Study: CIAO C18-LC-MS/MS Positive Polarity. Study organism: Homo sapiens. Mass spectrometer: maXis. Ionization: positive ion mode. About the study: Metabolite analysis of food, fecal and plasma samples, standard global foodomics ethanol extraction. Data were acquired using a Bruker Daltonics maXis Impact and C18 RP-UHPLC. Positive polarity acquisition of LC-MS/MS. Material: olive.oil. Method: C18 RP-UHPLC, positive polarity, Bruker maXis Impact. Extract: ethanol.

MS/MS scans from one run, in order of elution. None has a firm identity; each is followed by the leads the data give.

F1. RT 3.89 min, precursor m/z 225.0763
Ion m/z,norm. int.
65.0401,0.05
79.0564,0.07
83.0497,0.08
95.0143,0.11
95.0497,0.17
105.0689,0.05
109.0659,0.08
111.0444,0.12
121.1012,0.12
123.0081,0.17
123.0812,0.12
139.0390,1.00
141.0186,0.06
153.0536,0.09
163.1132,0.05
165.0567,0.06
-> C11H13O5+; most likely C11H12O5 as [M+H]+. No structure assigned. (p = 0.79).
Possible structures (probability): C=C(C)C(=O)OC1C2CC3C(=O)OC1C3O2 as [M+H]+ 0.19; Elenolic acid, COC(=O)C1=COC(C)C(C=O)C1CC(=O)O as [M+H-H2O]+ 0.07; CC=Cc1cc2c(c(=O)o1)OC(O)C(C)O2 as [M+H]+ 0.05; something else 0.69
Peaks: 153.0536 C8H9O3+ (loss of C3H4O2); 141.0186 C6H5O4+ (loss of C5H8O); 139.0390 C7H7O3+ (loss of C4H6O2); 111.0444 C6H7O2+; 105.0689 C8H9+; 95.0497 C6H7O+; 83.0497 C5H7O+

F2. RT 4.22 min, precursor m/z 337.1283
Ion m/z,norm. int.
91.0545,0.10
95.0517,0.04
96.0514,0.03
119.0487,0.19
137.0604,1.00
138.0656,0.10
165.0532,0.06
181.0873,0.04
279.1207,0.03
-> Ion formula probably C17H21O7+. (p = 0.60).
Peaks: 119.0487 C8H7O+; 91.0545 C7H7+

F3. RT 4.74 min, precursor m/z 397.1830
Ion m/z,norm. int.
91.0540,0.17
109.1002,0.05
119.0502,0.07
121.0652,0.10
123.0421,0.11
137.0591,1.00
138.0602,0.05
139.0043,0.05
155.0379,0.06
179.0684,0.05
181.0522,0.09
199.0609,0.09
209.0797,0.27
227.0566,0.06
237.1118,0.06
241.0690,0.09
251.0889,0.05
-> By mass alone: 91.0540 C7H7+.

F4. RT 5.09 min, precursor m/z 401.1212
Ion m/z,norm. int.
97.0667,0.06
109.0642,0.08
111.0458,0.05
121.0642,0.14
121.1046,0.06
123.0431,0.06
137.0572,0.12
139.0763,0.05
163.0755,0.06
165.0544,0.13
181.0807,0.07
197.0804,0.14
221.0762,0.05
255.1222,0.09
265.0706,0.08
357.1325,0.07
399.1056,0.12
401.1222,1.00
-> C19H22NaO8+; most likely C19H22O8 as [M+Na]+. No structure assigned. This ion alone may not settle the call. (p = 0.85).
Peaks: 401.1222 C19H22NaO8+ precursor; 357.1325 C18H22NaO6+ (loss of CO2); 265.0706 C13H13O6+; 255.1222 C13H19O5+; 163.0755 C10H11O2+; 139.0763 C8H11O2+; 109.0642 C7H9O+

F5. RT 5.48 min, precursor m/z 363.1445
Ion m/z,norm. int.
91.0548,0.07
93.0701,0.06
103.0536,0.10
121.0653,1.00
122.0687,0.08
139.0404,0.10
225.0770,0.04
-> [M+H]+ of C19H22O7; a weak lead is COC(=O)C1=COC(C)C(C=O)C1CC(=O)OCCc1ccc(O)cc1 or something close to it. (p = 0.51).
Possible structures for C19H22O7 [M+H]+ (probability): Ligstroside-aglycone, CC=C1C(O)OC=C(C(=O)OC)C1CC(=O)OCCc1ccc(O)cc1 0.30; COC(=O)C1=COC(C)C(C=O)C1CC(=O)OCCc1ccc(O)cc1 0.09; COC(=O)CC1C(C(=O)OCCc2ccc(O)cc2)=COC(C)C1C=O 0.04; something else 0.57
Peaks: 103.0536 C8H7+; 93.0701 C7H9+; 91.0548 C7H7+

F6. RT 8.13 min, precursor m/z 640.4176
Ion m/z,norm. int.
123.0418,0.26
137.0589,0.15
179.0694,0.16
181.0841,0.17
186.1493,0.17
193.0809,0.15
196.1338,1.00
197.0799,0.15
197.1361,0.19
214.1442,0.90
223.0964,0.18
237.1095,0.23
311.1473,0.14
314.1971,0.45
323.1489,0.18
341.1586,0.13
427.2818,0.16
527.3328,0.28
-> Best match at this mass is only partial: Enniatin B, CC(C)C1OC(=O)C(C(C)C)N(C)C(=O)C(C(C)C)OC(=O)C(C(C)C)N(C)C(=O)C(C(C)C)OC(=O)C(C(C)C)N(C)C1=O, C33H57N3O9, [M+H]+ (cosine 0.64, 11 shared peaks). Formula candidates: C33H58N3O9+, score 0.08.

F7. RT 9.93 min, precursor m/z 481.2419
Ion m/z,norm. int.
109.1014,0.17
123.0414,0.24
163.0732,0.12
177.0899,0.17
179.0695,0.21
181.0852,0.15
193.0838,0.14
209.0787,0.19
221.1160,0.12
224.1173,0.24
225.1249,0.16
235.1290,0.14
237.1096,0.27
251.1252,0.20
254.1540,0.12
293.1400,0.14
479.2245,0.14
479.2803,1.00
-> By mass alone: 109.1014 C8H13+.
